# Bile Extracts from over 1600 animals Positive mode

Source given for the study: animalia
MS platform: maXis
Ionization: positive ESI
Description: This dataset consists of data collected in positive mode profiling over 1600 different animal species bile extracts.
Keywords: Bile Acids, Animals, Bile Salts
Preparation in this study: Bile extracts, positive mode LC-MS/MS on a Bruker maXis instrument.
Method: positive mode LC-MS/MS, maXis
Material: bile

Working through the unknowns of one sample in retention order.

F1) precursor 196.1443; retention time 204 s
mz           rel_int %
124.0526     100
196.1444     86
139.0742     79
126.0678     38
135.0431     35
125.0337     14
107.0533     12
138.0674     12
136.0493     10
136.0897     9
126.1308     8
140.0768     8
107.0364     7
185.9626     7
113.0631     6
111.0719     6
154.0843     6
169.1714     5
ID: Tentative composition C10H18N3O+. This scan alone may not settle the call. Much of the strong signal is not assigned to this ion.

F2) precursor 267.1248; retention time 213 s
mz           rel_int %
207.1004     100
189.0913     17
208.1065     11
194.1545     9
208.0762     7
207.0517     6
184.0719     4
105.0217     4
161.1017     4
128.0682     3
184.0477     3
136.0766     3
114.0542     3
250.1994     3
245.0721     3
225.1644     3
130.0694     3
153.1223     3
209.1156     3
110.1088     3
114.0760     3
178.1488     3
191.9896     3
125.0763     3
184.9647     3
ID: Tentative composition C14H19O5+. This scan alone may not settle the call.
Annotated peaks: m/z 207.1004 C12H15O3+; m/z 189.0913 C12H13O2+

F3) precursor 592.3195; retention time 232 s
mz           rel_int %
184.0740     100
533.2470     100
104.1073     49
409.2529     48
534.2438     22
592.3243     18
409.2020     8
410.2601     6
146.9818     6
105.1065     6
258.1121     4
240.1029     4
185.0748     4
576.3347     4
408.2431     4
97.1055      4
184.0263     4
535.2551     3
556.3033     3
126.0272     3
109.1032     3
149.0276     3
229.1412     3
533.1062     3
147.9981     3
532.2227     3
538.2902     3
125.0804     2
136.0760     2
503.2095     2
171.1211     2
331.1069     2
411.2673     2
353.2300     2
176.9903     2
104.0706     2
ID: Tentative composition C26H52NNaO10P+. Another ion of the same compound would help confirm this.
Annotated peaks: m/z 592.3243 precursor; m/z 534.2438 C22H42NNaO10P+; m/z 533.2470 C23H43NaO10P+; m/z 240.1029 C15H14NO2+; m/z 146.9818 C2H5NaO4P+; m/z 104.1073 C5H14NO+

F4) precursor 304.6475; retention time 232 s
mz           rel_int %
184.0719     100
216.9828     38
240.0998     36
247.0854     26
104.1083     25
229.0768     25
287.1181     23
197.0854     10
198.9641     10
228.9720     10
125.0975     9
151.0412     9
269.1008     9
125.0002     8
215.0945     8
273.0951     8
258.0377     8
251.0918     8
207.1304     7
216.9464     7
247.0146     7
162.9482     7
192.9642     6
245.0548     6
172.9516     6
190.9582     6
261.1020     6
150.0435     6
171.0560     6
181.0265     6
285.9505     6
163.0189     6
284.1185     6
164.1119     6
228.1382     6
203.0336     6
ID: Small ions: 104.1083 C5H14NO+.

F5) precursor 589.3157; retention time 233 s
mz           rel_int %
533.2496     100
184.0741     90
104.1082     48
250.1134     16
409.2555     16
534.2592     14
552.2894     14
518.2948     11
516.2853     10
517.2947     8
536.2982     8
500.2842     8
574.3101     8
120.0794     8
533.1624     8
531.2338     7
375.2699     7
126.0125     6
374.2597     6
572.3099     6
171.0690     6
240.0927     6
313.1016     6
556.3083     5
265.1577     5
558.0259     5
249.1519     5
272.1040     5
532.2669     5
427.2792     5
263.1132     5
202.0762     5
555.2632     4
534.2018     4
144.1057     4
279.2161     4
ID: Losses from the precursor: C6H12O6 to 409.2555. Small ions: 104.1082 C5H14NO+.

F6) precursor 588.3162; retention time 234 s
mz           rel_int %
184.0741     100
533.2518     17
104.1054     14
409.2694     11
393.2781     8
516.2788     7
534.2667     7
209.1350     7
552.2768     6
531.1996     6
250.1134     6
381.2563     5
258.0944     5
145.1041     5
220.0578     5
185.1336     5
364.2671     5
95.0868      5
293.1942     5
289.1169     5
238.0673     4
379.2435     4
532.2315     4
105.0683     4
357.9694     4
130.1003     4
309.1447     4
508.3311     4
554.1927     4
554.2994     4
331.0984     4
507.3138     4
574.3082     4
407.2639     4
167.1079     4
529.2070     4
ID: Candidate ion formulas, none certain: C27H51NNaO9S+ 0.08. Small ions: 104.1054 C5H14NO+.

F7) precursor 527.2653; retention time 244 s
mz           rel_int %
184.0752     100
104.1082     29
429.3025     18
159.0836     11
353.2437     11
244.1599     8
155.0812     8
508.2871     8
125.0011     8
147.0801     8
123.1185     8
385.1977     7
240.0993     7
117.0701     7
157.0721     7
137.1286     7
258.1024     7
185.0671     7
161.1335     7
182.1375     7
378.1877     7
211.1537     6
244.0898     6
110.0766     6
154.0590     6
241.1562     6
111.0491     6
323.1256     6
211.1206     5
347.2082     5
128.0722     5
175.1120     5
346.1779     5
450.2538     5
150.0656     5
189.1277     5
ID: Small ions: 117.0701 C9H9+, 104.1082 C5H14NO+.

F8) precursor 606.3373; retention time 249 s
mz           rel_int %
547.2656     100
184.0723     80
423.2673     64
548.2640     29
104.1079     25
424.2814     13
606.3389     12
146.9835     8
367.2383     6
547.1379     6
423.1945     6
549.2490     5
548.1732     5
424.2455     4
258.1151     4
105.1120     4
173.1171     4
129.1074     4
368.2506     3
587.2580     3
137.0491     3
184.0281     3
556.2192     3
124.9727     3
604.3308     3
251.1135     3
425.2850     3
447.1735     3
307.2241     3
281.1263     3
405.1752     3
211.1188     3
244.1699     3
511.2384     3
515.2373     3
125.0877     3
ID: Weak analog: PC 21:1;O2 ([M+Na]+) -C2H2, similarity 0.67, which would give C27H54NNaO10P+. Losses from the precursor: C3H9N to 547.2656. Small ions: 104.1079 C5H14NO+.

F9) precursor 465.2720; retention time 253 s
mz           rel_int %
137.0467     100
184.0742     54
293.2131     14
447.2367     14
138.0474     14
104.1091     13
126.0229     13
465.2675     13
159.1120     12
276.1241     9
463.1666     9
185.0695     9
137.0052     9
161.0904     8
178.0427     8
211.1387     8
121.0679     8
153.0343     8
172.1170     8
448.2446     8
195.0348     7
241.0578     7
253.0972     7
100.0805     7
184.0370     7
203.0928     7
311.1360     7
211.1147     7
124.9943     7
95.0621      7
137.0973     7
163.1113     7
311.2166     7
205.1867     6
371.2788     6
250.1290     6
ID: Candidate ion formulas, none certain: C20H41N4O6S+ 0.21. Small ions: 161.0904 C6H13N2O3+, 137.0973 C9H13O+.

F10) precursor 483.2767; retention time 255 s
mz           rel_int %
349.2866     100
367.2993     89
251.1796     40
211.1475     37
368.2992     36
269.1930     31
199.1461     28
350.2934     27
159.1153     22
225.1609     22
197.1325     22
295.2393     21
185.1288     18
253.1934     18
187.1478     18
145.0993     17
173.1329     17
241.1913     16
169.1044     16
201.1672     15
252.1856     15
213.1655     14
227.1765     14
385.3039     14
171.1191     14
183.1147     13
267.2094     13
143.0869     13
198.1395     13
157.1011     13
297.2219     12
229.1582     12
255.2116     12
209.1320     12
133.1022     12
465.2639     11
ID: Ion formula C26H43O6S+; adduct and structure open.
Annotated peaks: m/z 465.2639 C26H41O5S+; m/z 367.2993 C23H43OS+; m/z 295.2393 C22H31+; m/z 269.1930 C16H29OS+; m/z 267.2094 C20H27+; m/z 253.1934 C19H25+; m/z 251.1796 C19H23+; m/z 229.1582 C16H21O+; m/z 211.1475 C16H19+; m/z 209.1320 C16H17+; m/z 201.1672 C12H25S+; m/z 199.1461 C15H19+; m/z 197.1325 C15H17+; m/z 187.1478 C14H19+; m/z 173.1329 C13H17+; m/z 171.1191 C10H19S+; m/z 169.1044 C10H17S+; m/z 159.1153 C12H15+; m/z 157.1011 C12H13+; m/z 143.0869 C11H11+; m/z 133.1022 C10H13+

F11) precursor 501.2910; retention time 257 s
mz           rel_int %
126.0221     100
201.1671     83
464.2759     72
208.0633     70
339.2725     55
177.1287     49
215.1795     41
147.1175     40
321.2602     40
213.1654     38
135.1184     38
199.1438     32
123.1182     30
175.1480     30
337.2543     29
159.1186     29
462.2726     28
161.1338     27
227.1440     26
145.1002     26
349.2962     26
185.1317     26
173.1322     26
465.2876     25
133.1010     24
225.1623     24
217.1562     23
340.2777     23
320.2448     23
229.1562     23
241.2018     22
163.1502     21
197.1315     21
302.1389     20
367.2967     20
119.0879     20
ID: Tentative composition C26H45O7S+. Another ion of the same compound would help confirm this.
Annotated peaks: m/z 349.2962 C19H41O5+; m/z 339.2725 C21H39OS+; m/z 229.1562 C16H21O+; m/z 225.1623 C17H21+; m/z 217.1562 C15H21O+; m/z 215.1795 C16H23+; m/z 201.1671 C12H25S+; m/z 197.1315 C15H17+; m/z 185.1317 C14H17+; m/z 177.1287 C12H17O+; m/z 175.1480 C13H19+; m/z 173.1322 C13H17+; m/z 161.1338 C12H17+; m/z 159.1186 C9H19S+; m/z 147.1175 C11H15+; m/z 145.1002 C11H13+; m/z 133.1010 C10H13+; m/z 119.0879 C6H15S+

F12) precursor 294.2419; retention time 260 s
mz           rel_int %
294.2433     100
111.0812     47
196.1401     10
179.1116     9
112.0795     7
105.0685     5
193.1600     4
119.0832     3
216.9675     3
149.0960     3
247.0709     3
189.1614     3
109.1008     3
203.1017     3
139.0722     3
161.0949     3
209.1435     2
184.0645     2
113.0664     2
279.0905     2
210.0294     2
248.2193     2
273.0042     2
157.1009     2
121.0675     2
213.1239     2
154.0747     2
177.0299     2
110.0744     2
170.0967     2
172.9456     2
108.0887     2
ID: Tentative composition C18H32NO2+.
Annotated peaks: m/z 294.2433 precursor; m/z 193.1600 C13H21O+; m/z 161.0949 C11H13O+; m/z 157.1009 C12H13+; m/z 149.0960 C10H13O+; m/z 111.0812 C7H11O+; m/z 109.1008 C8H13+; m/z 105.0685 C8H9+

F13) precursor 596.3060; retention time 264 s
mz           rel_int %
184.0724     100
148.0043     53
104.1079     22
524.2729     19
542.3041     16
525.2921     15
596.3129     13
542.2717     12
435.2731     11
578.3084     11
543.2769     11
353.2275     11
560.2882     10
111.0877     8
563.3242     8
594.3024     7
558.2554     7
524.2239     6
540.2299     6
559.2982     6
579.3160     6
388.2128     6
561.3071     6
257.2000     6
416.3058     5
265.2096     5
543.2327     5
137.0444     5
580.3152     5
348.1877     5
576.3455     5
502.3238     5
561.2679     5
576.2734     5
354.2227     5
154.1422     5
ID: Losses from the precursor: 2 H2O to 560.2882, 3 H2O to 542.2717. Small ions: 104.1079 C5H14NO+.

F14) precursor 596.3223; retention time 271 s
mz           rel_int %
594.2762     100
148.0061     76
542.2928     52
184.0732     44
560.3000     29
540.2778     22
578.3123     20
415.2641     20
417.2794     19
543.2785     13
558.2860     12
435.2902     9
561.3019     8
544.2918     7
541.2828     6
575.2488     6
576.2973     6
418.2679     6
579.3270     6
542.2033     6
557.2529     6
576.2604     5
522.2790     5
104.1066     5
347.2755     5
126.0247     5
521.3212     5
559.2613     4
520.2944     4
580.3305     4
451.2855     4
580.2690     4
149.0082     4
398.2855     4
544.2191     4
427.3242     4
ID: Losses from the precursor: H2O to 578.3123, 2 H2O to 560.3000, 3 H2O to 542.2928. Small ions: 104.1066 C5H14NO+.

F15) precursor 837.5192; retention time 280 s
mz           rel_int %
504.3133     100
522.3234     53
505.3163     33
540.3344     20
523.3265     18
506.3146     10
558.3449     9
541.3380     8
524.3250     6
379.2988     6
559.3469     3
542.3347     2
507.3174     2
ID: Tentative composition C48H76NaO10+. What was isolated is the M+2 isotope of that ion.

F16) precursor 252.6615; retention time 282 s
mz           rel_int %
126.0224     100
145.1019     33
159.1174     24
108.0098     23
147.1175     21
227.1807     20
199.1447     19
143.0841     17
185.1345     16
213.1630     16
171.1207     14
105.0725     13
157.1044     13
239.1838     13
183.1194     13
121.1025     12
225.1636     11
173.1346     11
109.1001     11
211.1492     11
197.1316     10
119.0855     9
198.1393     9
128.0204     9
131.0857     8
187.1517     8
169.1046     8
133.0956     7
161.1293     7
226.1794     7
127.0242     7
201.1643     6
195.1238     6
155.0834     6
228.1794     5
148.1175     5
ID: Unknown.
